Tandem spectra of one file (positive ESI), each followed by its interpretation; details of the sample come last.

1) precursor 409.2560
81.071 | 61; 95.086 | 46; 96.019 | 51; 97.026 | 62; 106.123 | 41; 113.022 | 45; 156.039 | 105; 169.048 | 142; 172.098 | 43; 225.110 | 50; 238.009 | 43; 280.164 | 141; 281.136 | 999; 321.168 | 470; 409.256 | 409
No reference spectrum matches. Formula candidates: C21H38NaO6+, score 0.17. Observed at 5.1 min.

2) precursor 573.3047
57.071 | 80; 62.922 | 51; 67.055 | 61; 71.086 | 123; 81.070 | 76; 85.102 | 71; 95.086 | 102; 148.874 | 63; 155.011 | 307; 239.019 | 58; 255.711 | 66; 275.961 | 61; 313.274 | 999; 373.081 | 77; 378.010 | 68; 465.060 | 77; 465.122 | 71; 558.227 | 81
Likely the lipid LPI 16:0 (C25H49O12P, [M+H]+). Observed at 5.1 min.
Fragment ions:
m/z 57.071 C4H9+
m/z 67.055 C5H7+
m/z 71.086 C5H11+
m/z 81.070 C6H9+
m/z 85.102 C6H13+
m/z 95.086 C7H11+
m/z 155.011 C3H8O5P+
m/z 239.019 C10H7O7+
m/z 313.274 C19H37O3+

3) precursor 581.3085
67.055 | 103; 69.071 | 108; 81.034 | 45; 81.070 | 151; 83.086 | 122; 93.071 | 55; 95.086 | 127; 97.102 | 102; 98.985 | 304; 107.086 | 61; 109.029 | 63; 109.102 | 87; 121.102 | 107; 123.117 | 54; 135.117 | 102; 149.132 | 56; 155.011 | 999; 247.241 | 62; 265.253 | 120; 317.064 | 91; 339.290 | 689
Tentatively the lipid LPI 18:1 (C27H51O12P, [M+H-H2O]+). Observed at 5.2 min.
Fragment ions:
m/z 67.055 C5H7+
m/z 69.071 C5H9+
m/z 81.034 C5H5O+
m/z 81.070 C6H9+
m/z 83.086 C6H11+
m/z 93.071 C7H9+
m/z 95.086 C7H11+
m/z 97.102 C7H13+
m/z 98.985 H4O4P+
m/z 107.086 C8H11+
m/z 109.029 C6H5O2+
m/z 109.102 C8H13+
m/z 121.102 C9H13+
m/z 123.117 C9H15+
m/z 135.117 C10H15+
m/z 149.132 C11H17+
m/z 155.011 C3H8O5P+
m/z 265.253 C18H33O+
m/z 317.064 C9H18O10P+
m/z 339.290 C21H39O3+

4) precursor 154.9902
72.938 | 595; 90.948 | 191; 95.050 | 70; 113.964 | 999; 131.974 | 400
Reads as inorganic or metal-containing ion. Observed at 5.2 min.

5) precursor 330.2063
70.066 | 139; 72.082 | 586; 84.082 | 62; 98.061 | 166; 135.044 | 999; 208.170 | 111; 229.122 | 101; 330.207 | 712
Tentatively Piperamide-C9:1, O=C(CCCCCCC=Cc1ccc2c(c1)OCO2)N1CCCC1 (C20H27NO3, [M+H]+). Class: Benzodioxoles. Observed at 5.2 min.
Structure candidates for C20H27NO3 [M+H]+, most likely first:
Piperamide-C9:1, O=C(CCCCCCC=Cc1ccc2c(c1)OCO2)N1CCCC1 66%
something else 34%
Fragment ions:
m/z 70.066 C4H8N+
m/z 72.082 C4H10N+
m/z 84.082 C5H10N+
m/z 98.061 C5H8NO+
m/z 135.044 C8H7O2+
m/z 208.170 C13H22NO+
m/z 229.122 C15H17O2+
m/z 330.207 C20H28NO3+ precursor

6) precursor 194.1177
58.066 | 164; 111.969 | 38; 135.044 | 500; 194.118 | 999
Tentatively (4-carboxyphenyl)methyl-trimethylazanium, C[N+](C)(C)Cc1ccc(C(=O)O)cc1 (C11H16NO2, [M]+). Observed at 5.3 min.
Structure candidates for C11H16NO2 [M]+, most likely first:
(4-carboxyphenyl)methyl-trimethylazanium, C[N+](C)(C)Cc1ccc(C(=O)O)cc1 58%
(3-carboxyphenyl)methyl-trimethylazanium, C[N+](C)(C)Cc1cccc(C(=O)O)c1 6%
something else 36%
Fragment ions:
m/z 58.066 C3H8N+
m/z 135.044 C8H7O2+ (loss of C3H9N)
m/z 194.118 C11H16NO2+ precursor

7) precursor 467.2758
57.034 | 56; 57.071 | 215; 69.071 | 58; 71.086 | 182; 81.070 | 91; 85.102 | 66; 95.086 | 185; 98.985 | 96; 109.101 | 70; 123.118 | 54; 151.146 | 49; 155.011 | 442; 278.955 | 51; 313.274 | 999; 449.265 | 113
Best ion formula, uncertain: C22H44O8P+. Observed at 5.3 min.
Fragment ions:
m/z 57.034 C3H5O+
m/z 57.071 C4H9+
m/z 69.071 C5H9+
m/z 71.086 C5H11+
m/z 81.070 C6H9+
m/z 85.102 C6H13+
m/z 95.086 C7H11+
m/z 98.985 H4O4P+
m/z 109.101 C8H13+
m/z 123.118 C9H15+
m/z 155.011 C3H8O5P+
m/z 313.274 C19H37O3+

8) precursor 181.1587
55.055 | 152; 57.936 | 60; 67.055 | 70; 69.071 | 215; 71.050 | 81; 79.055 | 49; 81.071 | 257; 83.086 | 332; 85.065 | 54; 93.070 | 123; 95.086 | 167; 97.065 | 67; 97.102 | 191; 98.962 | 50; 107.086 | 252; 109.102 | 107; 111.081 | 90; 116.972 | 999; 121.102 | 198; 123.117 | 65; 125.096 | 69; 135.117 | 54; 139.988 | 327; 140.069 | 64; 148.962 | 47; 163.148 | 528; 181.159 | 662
The ion is C12H21O+. Observed at 5.3 min.
Fragment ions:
m/z 55.055 C4H7+
m/z 67.055 C5H7+
m/z 69.071 C5H9+
m/z 71.050 C4H7O+
m/z 79.055 C6H7+
m/z 81.071 C6H9+
m/z 83.086 C6H11+ (loss of C6H10O)
m/z 85.065 C5H9O+ (loss of C7H12)
m/z 93.070 C7H9+ (loss of C5H12O)
m/z 95.086 C7H11+ (loss of C5H10O)
m/z 97.065 C6H9O+ (loss of C6H12)
m/z 97.102 C7H13+ (loss of C5H8O)
m/z 107.086 C8H11+ (loss of C4H10O)
m/z 109.102 C8H13+ (loss of C4H8O)
m/z 111.081 C7H11O+ (loss of C5H10)
m/z 121.102 C9H13+ (loss of C3H8O)
m/z 123.117 C9H15+ (loss of C3H6O)
m/z 125.096 C8H13O+ (loss of C4H8)
m/z 135.117 C10H15+ (loss of C2H6O)
m/z 163.148 C12H19+ (loss of H2O)
m/z 181.159 C12H21O+ precursor

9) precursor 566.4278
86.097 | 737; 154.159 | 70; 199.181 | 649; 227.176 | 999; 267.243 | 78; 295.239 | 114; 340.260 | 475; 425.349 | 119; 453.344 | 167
[M+H]+ of C30H55N5O5; a weak lead is Viscumamide, CCC(C)C1NC(=O)C(CC(C)C)NC(=O)C(C(C)CC)NC(=O)C(CC(C)C)NC(=O)C(CC(C)C)NC1=O or something close to it. Class: Carboxylic acids and derivatives. Observed at 5.4 min.
Structure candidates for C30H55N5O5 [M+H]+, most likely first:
CC(C)CC1NC(=O)C(CC(C)C)NC(=O)C(CC(C)C)NC(=O)C(CC(C)C)NC(=O)C(CC(C)C)NC1=O 19%
Viscumamide, CCC(C)C1NC(=O)C(CC(C)C)NC(=O)C(C(C)CC)NC(=O)C(CC(C)C)NC(=O)C(CC(C)C)NC1=O 13%
Clavatustide C, CCC(C)C1NC(=O)C(CC(C)C)NC(=O)C(CC(C)C)NC(=O)C(CC(C)C)NC(=O)C(C(C)CC)NC1=O 7%
Cyclo-(L-Ile-Leu-Leu-Leu-Leu), CCC(C)C1NC(=O)C(CC(C)C)NC(=O)C(CC(C)C)NC(=O)C(CC(C)C)NC(=O)C(CC(C)C)NC1=O 7%
something else 54%
Fragment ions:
m/z 86.097 C5H12N+
m/z 154.159 C10H20N+
m/z 199.181 C11H23N2O+
m/z 227.176 C12H23N2O2+
m/z 295.239 C17H31N2O2+
m/z 340.260 C18H34N3O3+
m/z 425.349 C23H45N4O3+
m/z 453.344 C24H45N4O4+

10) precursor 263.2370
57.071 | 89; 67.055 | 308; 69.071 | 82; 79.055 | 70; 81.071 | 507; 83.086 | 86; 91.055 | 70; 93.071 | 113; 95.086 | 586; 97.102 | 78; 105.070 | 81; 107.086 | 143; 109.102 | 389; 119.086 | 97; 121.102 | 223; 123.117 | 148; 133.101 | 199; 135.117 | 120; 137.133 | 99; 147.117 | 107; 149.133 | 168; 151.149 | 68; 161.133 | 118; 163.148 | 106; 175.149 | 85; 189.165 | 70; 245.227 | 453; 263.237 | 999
The ion is C18H31O+. Class: Fatty Acyls. Observed at 5.4 min.
Fragment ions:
m/z 57.071 C4H9+
m/z 67.055 C5H7+
m/z 69.071 C5H9+
m/z 79.055 C6H7+
m/z 81.071 C6H9+
m/z 83.086 C6H11+
m/z 91.055 C7H7+
m/z 93.071 C7H9+
m/z 95.086 C7H11+
m/z 97.102 C7H13+
m/z 105.070 C8H9+
m/z 107.086 C8H11+
m/z 109.102 C8H13+
m/z 119.086 C9H11+
m/z 121.102 C9H13+
m/z 123.117 C9H15+
m/z 133.101 C10H13+
m/z 135.117 C10H15+
m/z 137.133 C10H17+
m/z 147.117 C11H15+
m/z 149.133 C11H17+
m/z 151.149 C11H19+
m/z 161.133 C12H17+
m/z 163.148 C12H19+
m/z 175.149 C13H19+ (loss of C5H12O)
m/z 189.165 C14H21+ (loss of C4H10O)
m/z 245.227 C18H29+ (loss of H2O)
m/z 263.237 C18H31O+ precursor

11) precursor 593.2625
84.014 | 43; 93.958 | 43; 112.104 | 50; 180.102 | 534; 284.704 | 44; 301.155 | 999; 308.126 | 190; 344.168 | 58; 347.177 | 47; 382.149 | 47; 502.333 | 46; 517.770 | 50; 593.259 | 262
Best ion formula, uncertain: C34H38N2NaO6+. Observed at 5.4 min.
Structure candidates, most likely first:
Piperine, O=C(C=CC=Cc1ccc2c(c1)OCO2)N1CCCCC1 as [2M+Na]+ 18%
Pipercyclobutanamide A(rel), O=C(C=CC1C(C=Cc2ccc3c(c2)OCO3)C(C(=O)N2CCCCC2)C1c1ccc2c(c1)OCO2)N1CCCCC1 as [M+Na]+ 3%
something else 79%
Fragment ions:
m/z 180.102 C10H14NO2+
m/z 301.155 C17H21N2O3+
m/z 308.126 C17H19NNaO3+
m/z 593.259 C34H38N2NaO6+ precursor

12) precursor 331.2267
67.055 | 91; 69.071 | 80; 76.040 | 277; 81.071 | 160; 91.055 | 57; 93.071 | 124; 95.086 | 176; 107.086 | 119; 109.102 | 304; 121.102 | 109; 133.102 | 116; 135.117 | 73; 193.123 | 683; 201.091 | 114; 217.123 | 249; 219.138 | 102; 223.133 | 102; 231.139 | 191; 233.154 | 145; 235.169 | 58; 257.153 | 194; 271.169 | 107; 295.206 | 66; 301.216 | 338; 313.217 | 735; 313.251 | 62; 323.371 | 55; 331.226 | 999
[M+H]+ of C21H30O3; a weak lead is 11-Hydroxy-THC, CCCCCc1cc(O)c2c(c1)OC(C)(C)C1CCC(CO)=CC21 or something close to it. Observed at 5.5 min.
Structure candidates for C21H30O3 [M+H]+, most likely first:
11-Hydroxy-THC, CCCCCc1cc(O)c2c(c1)OC(C)(C)C1CCC(CO)=CC21 30%
7-Hydroxycannabidiol, C=C(C)C1CCC(CO)=CC1c1c(O)cc(CCCCC)cc1O 16%
8-Hydroxy-delta-9-THC, CCCCCc1cc(O)c2c(c1)OC(C)(C)C1CC(O)C(C)=CC21 5%
CCCCCc1cc(O)c2c(c1)OC(C)(CO)C1CCC(C)=CC21 4%
something else 45%
Fragment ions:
m/z 67.055 C5H7+
m/z 69.071 C5H9+
m/z 81.071 C6H9+
m/z 91.055 C7H7+
m/z 93.071 C7H9+
m/z 95.086 C7H11+
m/z 107.086 C8H11+
m/z 109.102 C8H13+
m/z 121.102 C9H13+
m/z 133.102 C10H13+
m/z 135.117 C10H15+
m/z 193.123 C12H17O2+
m/z 201.091 C13H13O2+
m/z 217.123 C14H17O2+
m/z 219.138 C14H19O2+
m/z 223.133 C13H19O3+
m/z 231.139 C15H19O2+
m/z 233.154 C15H21O2+ (loss of C6H10O)
m/z 257.153 C17H21O2+ (loss of C4H10O)
m/z 295.206 C21H27O+ (loss of 2 H2O)
m/z 301.216 C20H29O2+ (loss of CH2O)
m/z 313.217 C21H29O2+ (loss of H2O)
m/z 331.226 C21H31O3+ precursor

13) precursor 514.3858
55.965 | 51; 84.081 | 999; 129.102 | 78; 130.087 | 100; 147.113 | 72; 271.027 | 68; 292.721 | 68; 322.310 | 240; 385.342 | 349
[M+H]+ of C27H51N3O6; a weak lead is CCCCCCCCCCCCCCCC(=O)NC(CCC(=O)NC(CCCCN)C(=O)O)C(=O)O or something close to it. Class: Carboxylic acids and derivatives. Observed at 5.5 min.
Structure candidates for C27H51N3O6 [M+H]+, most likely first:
CCCCCCCCCCCCCCCC(=O)NCCCCC(NC(=O)CCC(N)C(=O)O)C(=O)O (in silico) 12%
CCCCCCCCCCCCCCCC(=O)NC(CCC(=O)NCCCCC(N)C(=O)O)C(=O)O 11%
CCCCCCCCCCCCCCCC(=O)NC(CCC(=O)NC(CCCCN)C(=O)O)C(=O)O 6%
CCCCCCCCCCCCCCCC(=O)NCCCCC(N)C(=O)NC(CCC(=O)O)C(=O)O 5%
something else 66%
Fragment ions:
m/z 84.081 C5H10N+
m/z 129.102 C6H13N2O+
m/z 130.087 C6H12NO2+
m/z 147.113 C6H15N2O2+
m/z 322.310 C21H40NO+

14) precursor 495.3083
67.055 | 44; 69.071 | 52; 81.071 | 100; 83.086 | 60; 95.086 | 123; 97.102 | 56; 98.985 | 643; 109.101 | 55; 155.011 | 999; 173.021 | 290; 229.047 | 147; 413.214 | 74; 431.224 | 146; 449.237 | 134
C24H48O8P+; most likely C24H47O8P as [M+H]+. No structure assigned. Class: Glycerophospholipids. Observed at 5.7 min.
Fragment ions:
m/z 67.055 C5H7+
m/z 69.071 C5H9+
m/z 81.071 C6H9+
m/z 83.086 C6H11+
m/z 95.086 C7H11+
m/z 97.102 C7H13+
m/z 98.985 H4O4P+
m/z 109.101 C8H13+
m/z 155.011 C3H8O5P+
m/z 173.021 C3H10O6P+

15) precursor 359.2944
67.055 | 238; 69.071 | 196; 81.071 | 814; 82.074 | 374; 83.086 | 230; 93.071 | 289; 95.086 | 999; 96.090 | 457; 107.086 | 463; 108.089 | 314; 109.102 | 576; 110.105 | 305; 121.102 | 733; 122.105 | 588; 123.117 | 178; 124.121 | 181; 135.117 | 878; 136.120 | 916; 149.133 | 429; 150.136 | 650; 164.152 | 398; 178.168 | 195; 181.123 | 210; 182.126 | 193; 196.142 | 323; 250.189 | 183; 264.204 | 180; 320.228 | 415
The ion is C24H39O2+. Some main peaks are unassigned, so the spectrum may be mixed. Observed at 5.7 min.

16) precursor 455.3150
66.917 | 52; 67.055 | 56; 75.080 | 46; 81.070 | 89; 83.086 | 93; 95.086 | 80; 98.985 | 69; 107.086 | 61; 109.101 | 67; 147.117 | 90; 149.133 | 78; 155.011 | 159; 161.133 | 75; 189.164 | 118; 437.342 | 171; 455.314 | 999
Best ion formula, uncertain: C27H44NaO4+. Another ion of the same compound would help confirm this. Observed at 5.7 min.
Fragment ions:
m/z 67.055 C5H7+
m/z 75.080 C4H11O+
m/z 81.070 C6H9+
m/z 83.086 C6H11+
m/z 95.086 C7H11+
m/z 107.086 C8H11+
m/z 109.101 C8H13+
m/z 147.117 C11H15+
m/z 149.133 C11H17+
m/z 161.133 C12H17+
m/z 189.164 C14H21+
m/z 455.314 C27H44NaO4+ precursor

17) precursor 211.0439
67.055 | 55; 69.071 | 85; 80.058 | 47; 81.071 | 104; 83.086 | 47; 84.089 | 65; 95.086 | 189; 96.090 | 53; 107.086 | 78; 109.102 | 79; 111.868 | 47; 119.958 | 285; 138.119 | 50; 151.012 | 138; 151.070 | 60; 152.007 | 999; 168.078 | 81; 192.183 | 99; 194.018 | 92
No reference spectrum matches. Formula candidates: C6H16BrN2O+, score 0.13. Low-mass fragments fit 107.086 C8H11+, 81.071 C6H9+, 69.071 C5H9+, 67.055 C5H7+. Observed at 5.7 min.

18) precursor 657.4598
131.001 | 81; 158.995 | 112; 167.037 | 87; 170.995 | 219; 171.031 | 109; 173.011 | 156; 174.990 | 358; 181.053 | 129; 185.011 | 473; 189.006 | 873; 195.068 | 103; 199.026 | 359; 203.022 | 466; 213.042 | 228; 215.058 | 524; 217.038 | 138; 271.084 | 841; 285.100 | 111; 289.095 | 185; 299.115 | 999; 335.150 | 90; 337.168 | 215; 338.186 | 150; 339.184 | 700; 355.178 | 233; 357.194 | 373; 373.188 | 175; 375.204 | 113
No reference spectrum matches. Formula candidates: C35H66N2O7P+, score 0.15. Observed at 5.8 min.

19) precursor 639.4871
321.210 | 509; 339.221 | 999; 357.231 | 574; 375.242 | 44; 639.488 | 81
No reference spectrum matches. Formula candidates: C36H68N2O5P+, score 0.15. Observed at 5.8 min.

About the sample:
Source: Homo sapiens
Acquired on: Q Exactive
Treatment: anti-inflammatory diet
Extract: methanol-water (1:1)
Method: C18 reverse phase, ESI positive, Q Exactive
Time: visit T2
Material: feces
Clinical group: rheumatoid arthritis
Study: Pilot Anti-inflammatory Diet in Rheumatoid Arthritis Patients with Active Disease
Keywords: rheumatoid arthritis, diet
